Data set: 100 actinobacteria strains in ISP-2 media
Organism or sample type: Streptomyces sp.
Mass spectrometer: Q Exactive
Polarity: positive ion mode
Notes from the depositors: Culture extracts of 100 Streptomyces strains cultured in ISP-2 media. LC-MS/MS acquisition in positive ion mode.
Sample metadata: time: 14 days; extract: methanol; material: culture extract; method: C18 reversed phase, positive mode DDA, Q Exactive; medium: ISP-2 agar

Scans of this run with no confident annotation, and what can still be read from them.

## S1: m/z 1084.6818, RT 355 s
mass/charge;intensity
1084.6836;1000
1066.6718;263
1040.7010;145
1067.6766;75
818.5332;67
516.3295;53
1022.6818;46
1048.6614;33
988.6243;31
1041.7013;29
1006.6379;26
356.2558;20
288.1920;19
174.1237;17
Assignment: Ion formula probably C56H98N3O17+. This ion alone may not settle the call.

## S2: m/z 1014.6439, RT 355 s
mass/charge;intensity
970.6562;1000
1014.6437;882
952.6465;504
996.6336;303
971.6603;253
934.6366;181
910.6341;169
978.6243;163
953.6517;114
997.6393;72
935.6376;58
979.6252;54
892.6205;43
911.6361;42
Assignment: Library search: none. Formula: undetermined. Losses from the precursor: H2O to 996.6336, 2 H2O to 978.6243, CO2 to 970.6562.

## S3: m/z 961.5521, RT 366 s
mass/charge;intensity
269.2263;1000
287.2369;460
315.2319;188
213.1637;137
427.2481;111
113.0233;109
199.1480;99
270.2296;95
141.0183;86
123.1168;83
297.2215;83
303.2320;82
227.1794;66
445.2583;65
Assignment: Ion formula probably C52H81O16+. Estimated probability 0.84.
Assigned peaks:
- 113.0233 C5H5O3+
- 123.1168 C9H15+
- 141.0183 C6H5O4+
- 199.1480 C15H19+
- 213.1637 C16H21+
- 227.1794 C17H23+
- 269.2263 C20H29+
- 287.2369 C20H31O+
- 297.2215 C21H29O+
- 303.2320 C20H31O2+
- 315.2319 C21H31O2+
- 427.2481 C26H35O5+
- 445.2583 C26H37O6+

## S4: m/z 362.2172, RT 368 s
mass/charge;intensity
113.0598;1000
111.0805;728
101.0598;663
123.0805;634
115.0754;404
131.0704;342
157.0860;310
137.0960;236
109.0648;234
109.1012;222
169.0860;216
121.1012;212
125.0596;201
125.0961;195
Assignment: C17H32NO7+; most likely C17H28O7 as [M+NH4]+. No structure assigned. Estimated probability 0.75.
Assigned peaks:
- 101.0598 C5H9O2+
- 109.0648 C7H9O+
- 109.1012 C8H13+
- 111.0805 C7H11O+
- 113.0598 C6H9O2+
- 115.0754 C6H11O2+
- 121.1012 C9H13+
- 123.0805 C8H11O+
- 125.0596 C7H9O2+
- 125.0961 C8H13O+
- 131.0704 C6H11O3+
- 137.0960 C9H13O+
- 157.0860 C8H13O3+
- 169.0860 C9H13O3+

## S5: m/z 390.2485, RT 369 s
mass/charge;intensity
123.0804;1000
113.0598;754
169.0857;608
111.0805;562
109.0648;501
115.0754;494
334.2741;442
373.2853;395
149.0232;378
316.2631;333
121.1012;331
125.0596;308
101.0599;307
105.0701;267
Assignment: Ion formula probably C19H36NO7+. The call may need more than this one scan. Estimated probability 0.59.
Assigned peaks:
- 101.0599 C5H9O2+
- 105.0701 C8H9+
- 109.0648 C7H9O+
- 111.0805 C7H11O+
- 113.0598 C6H9O2+
- 115.0754 C6H11O2+
- 121.1012 C9H13+
- 123.0804 C8H11O+
- 125.0596 C7H9O2+
- 149.0232 C8H5O3+
- 169.0857 C9H13O3+

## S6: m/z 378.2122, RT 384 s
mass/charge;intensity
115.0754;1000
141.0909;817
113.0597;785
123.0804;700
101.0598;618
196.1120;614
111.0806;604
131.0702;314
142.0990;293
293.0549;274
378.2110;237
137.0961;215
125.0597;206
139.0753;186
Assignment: Ion formula probably C17H32NO8+. Estimated probability 0.58.
Assigned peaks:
- 101.0598 C5H9O2+
- 111.0806 C7H11O+
- 113.0597 C6H9O2+
- 115.0754 C6H11O2+
- 123.0804 C8H11O+
- 125.0597 C7H9O2+
- 131.0702 C6H11O3+
- 137.0961 C9H13O+
- 139.0753 C8H11O2+
- 141.0909 C8H13O2+
- 196.1120 C14H14N+
- 378.2110 precursor

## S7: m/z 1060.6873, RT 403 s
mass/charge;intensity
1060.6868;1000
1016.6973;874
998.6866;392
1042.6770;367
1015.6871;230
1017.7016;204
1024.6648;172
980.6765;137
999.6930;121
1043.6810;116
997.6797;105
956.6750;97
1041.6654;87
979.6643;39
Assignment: Ion formula probably C54H98N3O17+. This ion alone may not settle the call. Estimated probability 0.85.
Assigned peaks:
- 956.6750 C51H94N3O13+
- 979.6643 C50H95N2O16+
- 980.6765 C53H94N3O13+
- 998.6866 C53H96N3O14+
- 1015.6871 C53H97N3O15+•
- 1016.6973 C53H98N3O15+
- 1024.6648 C54H94N3O15+
- 1042.6770 C54H96N3O16+
- 1060.6868 precursor

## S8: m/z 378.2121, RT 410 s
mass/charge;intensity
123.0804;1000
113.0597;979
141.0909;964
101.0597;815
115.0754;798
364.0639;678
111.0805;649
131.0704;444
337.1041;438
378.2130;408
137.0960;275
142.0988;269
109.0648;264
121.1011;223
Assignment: Ion formula probably C17H32NO8+. Estimated probability 0.58.
Assigned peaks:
- 101.0597 C5H9O2+
- 109.0648 C7H9O+
- 111.0805 C7H11O+
- 113.0597 C6H9O2+
- 115.0754 C6H11O2+
- 121.1011 C9H13+
- 123.0804 C8H11O+
- 131.0704 C6H11O3+
- 137.0960 C9H13O+
- 141.0909 C8H13O2+
- 378.2130 precursor

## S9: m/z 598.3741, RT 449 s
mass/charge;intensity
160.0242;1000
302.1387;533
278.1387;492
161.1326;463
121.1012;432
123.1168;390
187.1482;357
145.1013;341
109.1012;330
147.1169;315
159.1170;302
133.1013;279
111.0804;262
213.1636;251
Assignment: Ion formula probably C35H52NO7+. Estimated probability 0.57.
Assigned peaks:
- 109.1012 C8H13+
- 111.0804 C7H11O+
- 121.1012 C9H13+
- 123.1168 C9H15+
- 133.1013 C10H13+
- 145.1013 C11H13+
- 147.1169 C11H15+
- 159.1170 C12H15+
- 160.0242 C5H6NO5+
- 161.1326 C12H17+
- 187.1482 C14H19+
- 213.1636 C16H21+
- 278.1387 C15H20NO4+
- 302.1387 C17H20NO4+

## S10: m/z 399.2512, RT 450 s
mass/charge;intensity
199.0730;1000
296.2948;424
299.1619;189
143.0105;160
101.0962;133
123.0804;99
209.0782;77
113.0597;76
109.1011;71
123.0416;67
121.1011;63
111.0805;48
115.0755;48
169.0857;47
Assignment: [M+H]+ of C18H39O7P, probably Tri(butoxyethyl)phosphate, CCCCOCCOP(=O)(OCCOCCCC)OCCOCCCC. Likely class: Organic phosphoric acids and derivatives. Estimated probability 0.89.
Assigned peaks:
- 101.0962 C6H13O+ (*CCOCCCC)
- 109.1011 C8H13+
- 111.0805 C7H11O+
- 113.0597 C6H9O2+
- 115.0755 C6H11O2+
- 121.1011 C9H13+
- 123.0804 C8H11O+
- 143.0105 C2H8O5P+
- 169.0857 C9H13O3+
- 199.0730 C6H16O5P+
- 299.1619 C12H28O6P+ (*OP(=O)(OCCOCCCC)OCCOCCCC)
Possible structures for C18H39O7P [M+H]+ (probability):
- Tri(butoxyethyl)phosphate, CCCCOCCOP(=O)(OCCOCCCC)OCCOCCCC (0.89)
- not listed (0.11)

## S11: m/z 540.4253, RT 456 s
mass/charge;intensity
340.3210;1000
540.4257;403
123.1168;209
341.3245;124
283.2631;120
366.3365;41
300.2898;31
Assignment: C31H58NO6+; most likely C31H57NO6 as [M+H]+. No structure assigned. Likely class: Fatty Acyls. Estimated probability 0.81.
Assigned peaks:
- 123.1168 C9H15+
- 283.2631 C18H35O2+
- 340.3210 C21H42NO2+
- 366.3365 C23H44NO2+
- 540.4257 precursor
Possible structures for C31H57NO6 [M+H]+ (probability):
- CCCCCCCCCCCCCCCC(=O)OCCN1C(C)(C)CC(OC(=O)CCC(=O)O)CC1(C)C (in silico) (0.23)
- not listed (0.77)

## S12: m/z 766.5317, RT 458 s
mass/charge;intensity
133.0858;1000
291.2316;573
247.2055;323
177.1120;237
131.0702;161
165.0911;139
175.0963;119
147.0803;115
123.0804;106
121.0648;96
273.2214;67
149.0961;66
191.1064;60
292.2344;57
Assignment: [M+NH4]+ of C39H72O13; a weak lead is CCCCCCCCCc1ccc(OCCOCCOCCOCCOCCOCCOCCOCCOCCOCCOCCOCCO)cc1 or something close to it. Likely class: Phenol ethers. Estimated probability 0.52.
Assigned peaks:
- 121.0648 C8H9O+
- 123.0804 C8H11O+
- 131.0702 C6H11O3+
- 133.0858 C6H13O3+
- 147.0803 C10H11O+
- 149.0961 C10H13O+
- 165.0911 C10H13O2+
- 175.0963 C8H15O4+
- 177.1120 C8H17O4+
- 191.1064 C12H15O2+
- 247.2055 C17H27O+
- 273.2214 C19H29O+
- 291.2316 C19H31O2+
Possible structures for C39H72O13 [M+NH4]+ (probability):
- CCCCCCCCCc1ccc(OCCOCCOCCOCCOCCOCCOCCOCCOCCOCCOCCOCCO)cc1 (0.36)
- CCC(C)CCC(CC)c1ccc(OCCOCCOCCOCCOCCOCCOCCOCCOCCOCCOCCOCCO)cc1 (0.04)
- CCCCCCC(C)(C)c1ccc(OCCOCCOCCOCCOCCOCCOCCOCCOCCOCCOCCOCCO)cc1 (0.03)
- not listed (0.57)

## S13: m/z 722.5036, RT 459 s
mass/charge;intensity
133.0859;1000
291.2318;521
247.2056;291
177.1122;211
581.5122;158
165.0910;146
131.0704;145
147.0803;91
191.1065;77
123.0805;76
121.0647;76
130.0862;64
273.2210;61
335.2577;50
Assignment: [M+NH4]+ of C37H68O12; a weak lead is CCCCCCCCCc1ccc(OCCOCCOCCOCCOCCOCCOCCOCCOCCOCCOCCO)cc1 or something close to it. Likely class: Phenol ethers. Estimated probability 0.52.
Assigned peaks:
- 121.0647 C8H9O+
- 123.0805 C8H11O+
- 131.0704 C6H11O3+
- 133.0859 C6H13O3+
- 147.0803 C10H11O+
- 165.0910 C10H13O2+
- 177.1122 C8H17O4+
- 191.1065 C12H15O2+
- 247.2056 C17H27O+
- 273.2210 C19H29O+
- 291.2318 C19H31O2+
- 335.2577 C21H35O3+
- 581.5122 C36H69O5+
Possible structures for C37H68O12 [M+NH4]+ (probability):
- CCCCCCCCCc1ccc(OCCOCCOCCOCCOCCOCCOCCOCCOCCOCCOCCO)cc1 (0.39)
- CCCCCCC(C)(C)c1ccc(OCCOCCOCCOCCOCCOCCOCCOCCOCCOCCOCCO)cc1 (0.05)
- CCC(C)CCC(CC)c1ccc(OCCOCCOCCOCCOCCOCCOCCOCCOCCOCCOCCO)cc1 (0.05)
- CCCCCC(C)(CC)c1ccc(OCCOCCOCCOCCOCCOCCOCCOCCOCCOCCOCCO)cc1 (0.04)
- not listed (0.47)

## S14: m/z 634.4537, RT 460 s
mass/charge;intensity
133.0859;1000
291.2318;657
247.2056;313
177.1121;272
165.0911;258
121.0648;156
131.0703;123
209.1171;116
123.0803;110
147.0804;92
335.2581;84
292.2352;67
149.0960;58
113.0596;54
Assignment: Tentatively Nonoxynol-9, CCCCCCCCCc1ccc(OCCOCCOCCOCCOCCOCCOCCOCCOCCO)cc1 (C33H60O10, [M+NH4]+). Likely class: Phenol ethers. Estimated probability 0.64.
Assigned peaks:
- 113.0596 C6H9O2+
- 121.0648 C8H9O+
- 123.0803 C8H11O+
- 131.0703 C6H11O3+
- 133.0859 C6H13O3+
- 147.0804 C10H11O+
- 149.0960 C10H13O+
- 165.0911 C10H13O2+
- 177.1121 C8H17O4+
- 209.1171 C12H17O3+
- 247.2056 C17H27O+
- 291.2318 C19H31O2+
- 335.2581 C21H35O3+
Possible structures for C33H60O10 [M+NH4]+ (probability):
- Nonoxynol-9, CCCCCCCCCc1ccc(OCCOCCOCCOCCOCCOCCOCCOCCOCCO)cc1 (0.64)
- CCC(C)CC(C)(CC)c1ccc(OCCOCCOCCOCCOCCOCCOCCOCCOCCO)cc1 (0.06)
- CCC(C)CCC(CC)c1ccc(OCCOCCOCCOCCOCCOCCOCCOCCOCCO)cc1 (0.05)
- CCCCCCC(C)(C)c1ccc(OCCOCCOCCOCCOCCOCCOCCOCCOCCO)cc1 (0.04)
- not listed (0.21)

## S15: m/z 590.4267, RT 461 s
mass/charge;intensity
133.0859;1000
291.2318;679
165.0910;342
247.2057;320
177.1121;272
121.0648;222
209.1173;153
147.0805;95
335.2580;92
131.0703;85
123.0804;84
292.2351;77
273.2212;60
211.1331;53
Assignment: [M+NH4]+ of C31H56O9; a weak lead is CCCCCCCCCc1ccc(OCCOCCOCCOCCOCCOCCOCCOCCO)cc1 or something close to it. Estimated probability 0.52.
Assigned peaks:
- 121.0648 C8H9O+
- 123.0804 C8H11O+
- 131.0703 C6H11O3+
- 147.0805 C10H11O+
- 165.0910 C10H13O2+
- 209.1173 C12H17O3+
- 211.1331 C12H19O3+
- 247.2057 C17H27O+
- 273.2212 C19H29O+
- 291.2318 C19H31O2+
Possible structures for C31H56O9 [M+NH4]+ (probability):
- CCCCCCCCCc1ccc(OCCOCCOCCOCCOCCOCCOCCOCCO)cc1 (0.32)
- CCCCCCC(C)(C)c1ccc(OCCOCCOCCOCCOCCOCCOCCOCCO)cc1 (0.06)
- CCC(C)CCC(CC)c1ccc(OCCOCCOCCOCCOCCOCCOCCOCCO)cc1 (0.04)
- CCCCC(CCCC)c1ccc(OCCOCCOCCOCCOCCOCCOCCOCCO)cc1 (0.04)
- CCCCCC(C)(CC)c1ccc(OCCOCCOCCOCCOCCOCCOCCOCCO)cc1 (0.03)
- not listed (0.51)
